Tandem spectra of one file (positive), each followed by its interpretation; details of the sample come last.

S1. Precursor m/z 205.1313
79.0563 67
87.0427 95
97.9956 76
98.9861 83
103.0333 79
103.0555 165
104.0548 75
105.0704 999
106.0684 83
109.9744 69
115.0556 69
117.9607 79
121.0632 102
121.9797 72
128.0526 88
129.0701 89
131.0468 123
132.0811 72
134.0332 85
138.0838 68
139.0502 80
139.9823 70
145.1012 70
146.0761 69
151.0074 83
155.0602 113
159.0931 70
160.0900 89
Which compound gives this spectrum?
Ranked ion formulas (unconfirmed): C12H17N2O+ (39% of fragment height). Eluted at 333 s.

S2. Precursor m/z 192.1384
48.9548 109
67.0250 97
84.0478 94
87.0482 216
88.0787 123
91.0546 999 C7H7+ (loss of C5H11NO)
96.0961 115
100.0746 149 C5H10NO+ (loss of C7H8)
104.0506 130 C7H6N+ (loss of C5H12O)
105.0689 197 C8H9+ (loss of C4H9NO)
107.0773 131
108.0524 160
109.0133 121
113.1001 94
118.0646 97 C8H8N+ (loss of C4H10O)
119.0505 905 C8H7O+ (loss of C4H11N)
120.0562 155
122.0609 99 C7H8NO+ (loss of C5H10)
128.9887 123
131.0558 110
131.0945 96
131.9699 101
146.0594 107
149.1079 104
150.0897 137 C9H12NO+ (loss of C3H6)
169.0240 96
180.9649 153
188.9289 99
Which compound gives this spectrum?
[M+H]+ of C12H17NO; a weak lead is DEET, CCN(CC)C(=O)c1cccc(C)c1 or something close to it. Eluted at 312 s.
Candidates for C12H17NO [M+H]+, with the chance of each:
- DEET, CCN(CC)C(=O)c1cccc(C)c1, p=44%
- something else, p=56%

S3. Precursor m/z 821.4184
138.1276 80 C9H16N+
155.0822 88 C7H11N2O2+
183.1503 247 C10H19N2O+
185.0940 262 C8H13N2O3+
211.1431 155
213.0876 112
217.1350 176 C13H17N2O+
245.1267 97
251.1537 110 C17H19N2+
252.1334 143
264.1319 93
310.1321 122
337.2268 335
338.2296 95
360.1918 135
365.2163 269
366.2181 96
367.1598 103
429.2139 223
457.2071 219
577.2913 240
611.2769 123
678.3622 82
708.3378 129
793.4238 369 C40H57N8O9+ (loss of CO)
794.4246 189
795.4183 98
821.4157 999 C41H57N8O10+ (precursor)
Annotation?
C41H57N8O10+; most likely C41H56N8O10 as [M+H]+. No structure assigned. Eluted at 273 s.

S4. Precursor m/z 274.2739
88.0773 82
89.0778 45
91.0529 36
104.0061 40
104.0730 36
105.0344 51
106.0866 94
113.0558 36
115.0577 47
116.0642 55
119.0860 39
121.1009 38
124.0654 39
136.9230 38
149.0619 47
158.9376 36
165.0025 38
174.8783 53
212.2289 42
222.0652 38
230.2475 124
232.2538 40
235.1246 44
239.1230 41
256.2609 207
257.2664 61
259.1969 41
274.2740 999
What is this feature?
Ion formula probably C16H36NO2+. Eluted at 320 s.

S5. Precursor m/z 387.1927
83.0522 85
91.0548 93 C7H7+
97.0283 178 C5H5O2+
101.0614 97 C5H9O2+
116.0730 97
132.9790 87
136.9671 81
147.1156 97 C11H15+
156.0464 95 C10H6NO+
158.0392 81
158.0842 88
159.0404 86 C5H7N2O4+
170.0646 90
175.0157 999
176.0181 191
182.9769 90
205.0638 152 C15H9O+ (loss of C6H18N2O4)
213.0325 93
231.0798 126
245.0578 83 C12H9N2O4+ (loss of C9H18O)
260.0232 88
275.0661 127 C13H11N2O5+ (loss of C8H16)
276.0988 93
292.1771 81
301.0436 85
331.1281 294 C17H19N2O5+ (loss of C4H8)
332.1302 93
347.6530 85
What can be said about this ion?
C21H27N2O5+; most likely C21H26N2O5 as [M+H]+. No structure assigned. This scan alone may not settle the call. Eluted at 352 s.

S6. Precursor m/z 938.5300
84.0824 33 C5H10N+
97.0630 33
110.0713 217 C5H8N3+
197.1013 58
225.0962 48
255.0995 59
266.1263 71
271.1428 62
272.1210 100
273.1291 38
280.2285 44 C17H30NO2+
298.2400 37 C17H32NO3+
391.1732 33
426.2072 174
481.2181 41
488.7392 41
513.2377 51
604.4028 33
622.3981 32
633.3852 46
641.3008 78
642.2986 56
650.3820 61
667.4166 86
709.2477 31
778.4433 119
779.4365 64
938.5270 999 C42H72N11O13+ (precursor)
Annotation?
C42H72N11O13+; most likely C42H71N11O13 as [M+H]+. No structure assigned. Likely class: Polypeptides. Eluted at 309 s.
Candidates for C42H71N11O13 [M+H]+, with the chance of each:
- CCCCCCCCCCCCCC(=O)NC(CO)C(=O)NCC(=O)NC(C)C(=O)NC(CO)C(=O)NC(Cc1cnc[nH]1)C(=O)NC(CCC(N)=O)C(=O)NC(CCC(N)=O)C(=O)OC (in silico), p=10%
- something else, p=90%

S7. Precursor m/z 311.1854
56.9842 32
83.0514 31
91.0544 38
107.0490 48 C7H7O+
107.0876 45
109.0305 58
111.0444 109 C6H7O2+
125.0610 119 C7H9O2+ (loss of C10H18O3)
135.0412 98
136.0461 40
141.0945 41
145.1077 43
149.1014 35
153.0547 205 C8H9O3+ (loss of C9H18O2)
163.0421 45
163.1137 41 C11H15O+ (loss of C6H12O4)
164.0402 43
176.0781 36
177.0193 36
181.1213 148 C11H17O2+ (loss of C6H10O3)
182.1309 32
191.1075 304 C12H15O2+ (loss of C5H12O3)
192.1123 66
209.1176 999 C12H17O3+ (loss of C5H10O2)
210.1224 116
211.1299 28
237.1114 108 C13H17O4+ (loss of C4H10O)
255.1285 52
Identity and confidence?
C17H27O5+; most likely C17H26O5 as [M+H]+. No structure assigned. Eluted at 336 s.

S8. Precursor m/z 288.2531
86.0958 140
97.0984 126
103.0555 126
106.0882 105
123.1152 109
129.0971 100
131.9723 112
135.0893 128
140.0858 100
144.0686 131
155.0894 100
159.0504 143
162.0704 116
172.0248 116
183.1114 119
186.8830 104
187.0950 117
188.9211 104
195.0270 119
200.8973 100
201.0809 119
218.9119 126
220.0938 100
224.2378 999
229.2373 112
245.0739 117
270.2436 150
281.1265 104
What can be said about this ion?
Ion formula probably C16H34NO3+. Some main peaks are unassigned, so the spectrum may be mixed. Eluted at 320 s.

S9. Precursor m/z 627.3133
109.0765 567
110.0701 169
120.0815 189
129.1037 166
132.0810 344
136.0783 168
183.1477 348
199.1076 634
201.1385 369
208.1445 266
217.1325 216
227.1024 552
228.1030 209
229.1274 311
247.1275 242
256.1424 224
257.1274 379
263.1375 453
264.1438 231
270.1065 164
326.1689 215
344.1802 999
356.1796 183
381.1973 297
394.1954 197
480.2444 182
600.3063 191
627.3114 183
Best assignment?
Precursor loses HCN to 600.3063. Eluted at 272 s.

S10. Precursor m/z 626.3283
116.0704 132 C5H10NO2+
175.1173 100
183.1485 651 C10H19N2O+
184.1539 59
188.0462 165 C9H6N3O2+
206.0558 296 C9H8N3O3+
211.1442 422 C11H19N2O2+
211.1773 64
212.1465 58
229.1558 137 C11H21N2O3+
244.1611 55
263.1347 89 C9H19N4O5+
264.1418 48
273.1342 999
274.1360 111
275.1435 50
301.1282 468
302.1332 58
326.2061 145
328.1757 61
360.1861 59
383.2634 48
398.1829 170
468.1408 49
542.0090 95
623.0311 375
624.0323 115
624.3599 65
Annotation?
C31H44N7O7+; most likely C31H43N7O7 as [M+H]+. No structure assigned. Eluted at 286 s.

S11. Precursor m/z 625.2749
97.1049 52
109.1033 52
204.9765 47 C2H6O9P+
229.0441 39
243.2289 52
247.9352 39
261.2436 46 C15H33O3+
283.0972 39
299.2589 999 C18H35O3+
300.2607 334
301.2660 57
329.9556 39
331.9507 39
351.9648 41
355.2450 49 C20H35O5+
373.2587 74 C20H37O6+
393.9742 48
413.9715 51
415.9758 51
437.1893 67
457.0004 46
475.9938 91
477.9880 64
540.0059 214
541.0156 73
567.2411 44
622.0298 724
623.0336 356
Annotation?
C24H51O14P2+; most likely C24H50O14P2 as [M+H]+. No structure assigned. Likely class: Glycerophospholipids. Eluted at 353 s.

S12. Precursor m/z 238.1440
81.0749 28
91.0552 51 C7H7+ (loss of C6H13NO3)
94.0640 39
95.0499 42 C6H7O+ (loss of C7H13NO2)
96.0447 29
107.0731 47
108.0808 71 C7H10N+ (loss of C6H10O3)
108.0978 32
109.0670 115
110.0734 39
119.0854 90 C9H11+ (loss of C4H9NO3)
120.0884 42
121.0876 76 C5H13O3+ (loss of C8H7N)
122.0938 31
135.1052 30
136.1128 378 C9H14N+ (loss of C4H6O3)
137.0942 29
137.1163 50
148.0753 246 C9H10NO+ (loss of C4H10O2)
149.0802 37
150.1275 55 C10H16N+ (loss of C3H4O3)
162.0906 57 C10H12NO+ (loss of C3H8O2)
166.0843 35
168.0381 27
178.1225 999 C11H16NO+ (loss of C2H4O2)
179.1248 93
209.0300 24
238.1419 74 C13H20NO3+ (precursor)
Identity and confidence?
C13H20NO3+; most likely C13H19NO3 as [M+H]+. No structure assigned. Eluted at 308 s.

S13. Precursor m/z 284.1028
95.0854 72
109.1004 80
130.1651 62
134.0744 60
140.0496 134 C10H6N+ (loss of C5H8N2O3)
141.0754 59
142.9681 69
150.9826 74
163.0865 67 C9H11N2O+ (loss of C6H3NO2)
166.1033 94
167.0605 999 C11H7N2+ (loss of C4H7NO3)
168.0656 157
169.1013 59 C13H13+ (loss of C2HN3O3)
169.2177 64
170.9416 73
177.1222 62
182.0770 93
185.0712 582 C11H9N2O+ (loss of C4H5NO2)
186.0737 208
186.1138 61
197.0611 72 C13H9O2+ (loss of C2H5N3O)
208.8810 59
213.0674 210 C12H9N2O2+ (loss of C3H5NO)
214.0693 79
238.0981 208 C14H12N3O+ (loss of CH2O2)
239.0733 58
240.0055 66
242.8873 62
What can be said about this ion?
Tentatively 2-(9H-pyrido[3,4-b]indole-3-carbonylamino)propanoic acid, CC(NC(=O)c1cc2c(cn1)[nH]c1ccccc12)C(=O)O (C15H13N3O3, [M+H]+). Likely class: Indoles and derivatives. Eluted at 301 s.
Candidates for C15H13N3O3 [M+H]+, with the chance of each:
- 2-(9H-pyrido[3,4-b]indole-3-carbonylamino)propanoic acid, CC(NC(=O)c1cc2c(cn1)[nH]c1ccccc12)C(=O)O, p=51%
- methyl 2-(9H-pyrido[3,4-b]indole-3-carbonylamino)acetate, COC(=O)CNC(=O)c1cc2c(cn1)[nH]c1ccccc12, p=4%
- something else, p=45%

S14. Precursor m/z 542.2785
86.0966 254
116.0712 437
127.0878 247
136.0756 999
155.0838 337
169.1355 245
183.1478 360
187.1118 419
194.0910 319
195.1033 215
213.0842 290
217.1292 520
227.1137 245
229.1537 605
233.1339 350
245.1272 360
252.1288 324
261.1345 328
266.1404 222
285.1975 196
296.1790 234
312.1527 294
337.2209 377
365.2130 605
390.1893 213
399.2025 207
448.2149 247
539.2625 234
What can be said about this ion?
Small ions: 169.1355 C9H17N2O+, 116.0712 C5H10NO2+, 86.0966 C5H12N+. Often a marker: 86.0966 (leucine or isoleucine immonium); isomers are possible. Eluted at 284 s.

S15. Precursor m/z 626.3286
110.0711 41 C5H8N3+
116.0710 165 C5H10NO2+
129.0996 49
183.1490 434 C10H19N2O+
184.1521 51
188.0460 57 C9H6N3O2+
206.0576 120
211.1444 439 C11H19N2O2+
212.1484 51
229.1534 94 C11H21N2O3+
244.1348 48
245.1269 39
273.1332 999
274.1380 159
275.1364 50
301.1296 473
302.1309 88
326.2061 112
327.2169 94
360.1884 102
389.1031 39
398.1818 242
399.1781 64
541.0088 44
622.0195 46
623.0344 223
624.0314 165
624.3695 40
Identity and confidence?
C31H44N7O7+; most likely C31H43N7O7 as [M+H]+. No structure assigned. Eluted at 285 s.

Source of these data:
Source given for the study: environmental samples
MS platform: maXis
Preparation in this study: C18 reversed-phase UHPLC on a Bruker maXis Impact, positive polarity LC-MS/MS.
Material: bacterial isolate
Setting: cave
Dataset: Cave Bacteria Metabolic Profiling
